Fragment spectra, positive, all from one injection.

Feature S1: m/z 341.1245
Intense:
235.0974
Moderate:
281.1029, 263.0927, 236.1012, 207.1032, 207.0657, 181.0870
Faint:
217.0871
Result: Ranked ion formulas (unconfirmed): C17H17N4O4+, score 0.42. Eluted at 4.0 min.

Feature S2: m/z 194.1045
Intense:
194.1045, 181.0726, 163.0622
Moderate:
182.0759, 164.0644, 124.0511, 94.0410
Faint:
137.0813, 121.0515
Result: C8H12N5O+; most likely C8H11N5O as [M+H]+. No structure assigned. Likely class: Imidazopyrimidines. Eluted at 0.8 min.
Chance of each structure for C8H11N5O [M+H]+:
2-methoxy-N,3-dimethyl-7H-purin-6-imine, CN=c1nc(OC)n(C)c2nc[nH]c12, p=0.09
6-methoxy-N,9-dimethylpurin-2-amine, CNc1nc(OC)c2ncn(C)c2n1, p=0.07
CNc1nc(OC)c2c(ncn2C)n1 (in silico), p=0.04
none of these, p=0.80
Annotated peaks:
194.1045 C8H12N5O+ (precursor)
163.0622 C7H7N4O+ loss of CH5N
124.0511 C5H6N3O+ loss of C3H6N2

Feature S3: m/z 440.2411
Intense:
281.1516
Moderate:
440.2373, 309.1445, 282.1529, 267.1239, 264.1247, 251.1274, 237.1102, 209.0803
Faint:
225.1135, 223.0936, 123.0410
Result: C22H30N7O3+; most likely C22H29N7O3 as [M+H]+. No structure assigned. Eluted at 3.4 min.
Chance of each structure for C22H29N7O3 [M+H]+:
CCC(C)C(NC(=O)c1cc(N2CCN(C)CC2)ccc1-n1cnc(C#N)c1N)C(=O)O (in silico), p=0.13
none of these, p=0.87
Annotated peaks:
440.2373 C22H30N7O3+ (precursor)
309.1445 C16H17N6O+
267.1239 C15H15N4O+
264.1247 C15H14N5+
251.1274 C15H15N4+
225.1135 C13H13N4+

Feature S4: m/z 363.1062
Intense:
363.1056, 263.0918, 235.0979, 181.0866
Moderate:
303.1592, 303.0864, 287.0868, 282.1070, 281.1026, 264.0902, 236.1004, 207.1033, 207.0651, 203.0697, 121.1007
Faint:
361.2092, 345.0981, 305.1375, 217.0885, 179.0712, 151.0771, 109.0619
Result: [M+H]+ of C18H18O8; probably methyl asterrate, COC(=O)c1cc(O)cc(OC)c1Oc1cc(C)cc(O)c1C(=O)OC or a near isomer. This scan alone may not settle the call. Eluted at 4.0 min.
Chance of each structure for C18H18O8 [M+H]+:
methyl asterrate, COC(=O)c1cc(O)cc(OC)c1Oc1cc(C)cc(O)c1C(=O)OC, p=0.22
COC(=O)c1cc(O)c(C)cc1Oc1c(OC)cc(O)cc1C(=O)OC, p=0.04
COC(=O)c1ccc(OC)c(O)c1-c1c(C(=O)OC)ccc(OC)c1O, p=0.03
none of these, p=0.71
Annotated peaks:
363.1056 C18H19O8+ (precursor)
303.0864 C16H15O6+ loss of C2H4O2
281.1026 C14H17O6+ loss of C4H2O2
263.0918 C14H15O5+
235.0979 C13H15O4+
207.0651 C11H11O4+
203.0697 C12H11O3+
181.0866 C10H13O3+
121.1007 C9H13+

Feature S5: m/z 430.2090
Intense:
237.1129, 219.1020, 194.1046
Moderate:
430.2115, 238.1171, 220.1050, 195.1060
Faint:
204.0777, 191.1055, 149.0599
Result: Unassigned. Eluted at 3.8 min.

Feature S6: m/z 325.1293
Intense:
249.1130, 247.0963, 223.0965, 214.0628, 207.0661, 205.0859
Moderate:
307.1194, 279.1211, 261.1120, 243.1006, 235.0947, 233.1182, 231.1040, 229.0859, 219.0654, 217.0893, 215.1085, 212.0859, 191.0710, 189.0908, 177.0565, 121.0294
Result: Best ion formula, uncertain: C16H21O7+. Eluted at 4.0 min.
Annotated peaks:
307.1194 C16H19O6+ loss of H2O
279.1211 C15H19O5+ loss of CH2O2
261.1120 C15H17O4+ loss of CH2O2 + H2O
249.1130 C14H17O4+ loss of C2H4O3
247.0963 C14H15O4+ loss of C2H6O3
243.1006 C15H15O3+ loss of CH6O4
235.0947 C13H15O4+ loss of C3H6O3
233.1182 C14H17O3+ loss of C2H4O4
229.0859 C14H13O3+ loss of C2H8O4
223.0965 C12H15O4+
219.0654 C12H11O4+
207.0661 C11H11O4+
205.0859 C12H13O3+
191.0710 C11H11O3+
189.0908 C12H13O2+
121.0294 C7H5O2+

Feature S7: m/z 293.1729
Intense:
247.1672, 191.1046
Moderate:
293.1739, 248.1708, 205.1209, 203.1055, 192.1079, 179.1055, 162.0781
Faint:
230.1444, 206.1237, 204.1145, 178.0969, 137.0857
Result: Best ion formula, uncertain: C15H26NaO4+. This ion alone may not settle the call. Eluted at 3.0 min.
Annotated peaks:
293.1739 C15H26NaO4+ (precursor)
247.1672 C14H24NaO2+ loss of CH2O2
179.1055 C11H15O2+

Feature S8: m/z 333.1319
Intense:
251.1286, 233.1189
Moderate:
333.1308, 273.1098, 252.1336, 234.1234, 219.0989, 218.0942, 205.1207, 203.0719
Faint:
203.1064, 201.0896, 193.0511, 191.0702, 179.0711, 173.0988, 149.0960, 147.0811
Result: The ion is C16H22NaO6+. This ion alone may not settle the call. Eluted at 5.0 min.

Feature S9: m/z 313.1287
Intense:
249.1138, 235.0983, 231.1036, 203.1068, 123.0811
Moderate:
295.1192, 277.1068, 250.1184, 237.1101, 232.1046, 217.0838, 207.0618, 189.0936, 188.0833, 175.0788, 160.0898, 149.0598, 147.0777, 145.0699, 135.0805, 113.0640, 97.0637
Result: C15H21O7+; most likely C15H20O7 as [M+H]+. No structure assigned. Eluted at 3.9 min.

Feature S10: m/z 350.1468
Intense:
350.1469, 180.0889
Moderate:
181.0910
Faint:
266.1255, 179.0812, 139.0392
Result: Ranked ion formulas (unconfirmed): C13H25N3O6P+, score 0.15. Eluted at 1.1 min.

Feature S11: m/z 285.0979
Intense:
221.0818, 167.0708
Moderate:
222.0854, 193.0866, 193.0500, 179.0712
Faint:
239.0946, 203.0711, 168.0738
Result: Best ion formula, uncertain: C13H17O7+. Eluted at 3.1 min.
Annotated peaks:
221.0818 C12H13O4+ loss of CH2O2 + H2O
193.0866 C11H13O3+ loss of C2H4O4
193.0500 C10H9O4+ loss of C3H8O3
167.0708 C9H11O3+

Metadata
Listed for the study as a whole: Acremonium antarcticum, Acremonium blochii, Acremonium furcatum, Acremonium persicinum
Acquired on: impact HD
Preparation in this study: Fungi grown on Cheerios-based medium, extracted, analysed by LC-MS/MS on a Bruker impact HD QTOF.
Medium: Cheerios-based medium
Method: LC-MS/MS, Bruker impact HD
Data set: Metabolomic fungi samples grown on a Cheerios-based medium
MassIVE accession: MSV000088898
